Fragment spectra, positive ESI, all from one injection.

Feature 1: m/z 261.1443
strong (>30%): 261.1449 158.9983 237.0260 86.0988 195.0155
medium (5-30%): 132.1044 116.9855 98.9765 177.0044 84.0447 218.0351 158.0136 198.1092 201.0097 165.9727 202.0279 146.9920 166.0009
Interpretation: Composition C11H21N2O5+; not identified further. This scan alone may not settle the call. Much of the strong signal is not assigned to this ion. Retention 3.3 min.

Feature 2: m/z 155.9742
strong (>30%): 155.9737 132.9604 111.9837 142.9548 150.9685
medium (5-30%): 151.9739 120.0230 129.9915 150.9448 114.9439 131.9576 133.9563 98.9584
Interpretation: Reads as inorganic or metal-containing ion. Retention 3.3 min.

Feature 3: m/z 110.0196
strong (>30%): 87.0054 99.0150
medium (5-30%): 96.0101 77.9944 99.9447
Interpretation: Reads as magnesium adduct ion (MgC2H7O2Na+). This scan alone may not settle the call. Retention 3.4 min.

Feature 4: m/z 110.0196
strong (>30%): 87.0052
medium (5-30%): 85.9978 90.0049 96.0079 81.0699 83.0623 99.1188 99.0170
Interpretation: Reads as magnesium adduct ion (MgC2H7O2Na+). This scan alone may not settle the call. Retention 3.4 min.

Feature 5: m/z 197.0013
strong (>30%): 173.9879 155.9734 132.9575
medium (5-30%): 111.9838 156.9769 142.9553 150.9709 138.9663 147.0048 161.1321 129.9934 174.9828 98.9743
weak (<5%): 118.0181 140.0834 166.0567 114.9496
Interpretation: Reads as inorganic or metal-containing ion. Retention 3.5 min.

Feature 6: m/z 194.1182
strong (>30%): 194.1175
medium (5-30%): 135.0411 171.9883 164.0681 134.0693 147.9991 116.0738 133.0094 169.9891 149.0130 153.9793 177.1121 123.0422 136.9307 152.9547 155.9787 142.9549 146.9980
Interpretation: Best ion formula, uncertain: C11H16NO2+. This scan alone may not settle the call. Much of the strong signal is not assigned to this ion. Retention 3.5 min.

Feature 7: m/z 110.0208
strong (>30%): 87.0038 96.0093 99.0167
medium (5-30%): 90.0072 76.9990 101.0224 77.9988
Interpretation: Reads as magnesium adduct ion (MgC2H4N3O+). This scan alone may not settle the call. Retention 3.5 min.

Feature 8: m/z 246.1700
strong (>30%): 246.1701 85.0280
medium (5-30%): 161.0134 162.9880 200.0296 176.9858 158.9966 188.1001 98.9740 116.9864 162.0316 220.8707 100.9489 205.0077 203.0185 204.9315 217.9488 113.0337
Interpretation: Best ion formula, uncertain: C12H24NO4+. Retention 3.5 min.

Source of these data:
MS platform: maXis
Run type: pooled QC
Data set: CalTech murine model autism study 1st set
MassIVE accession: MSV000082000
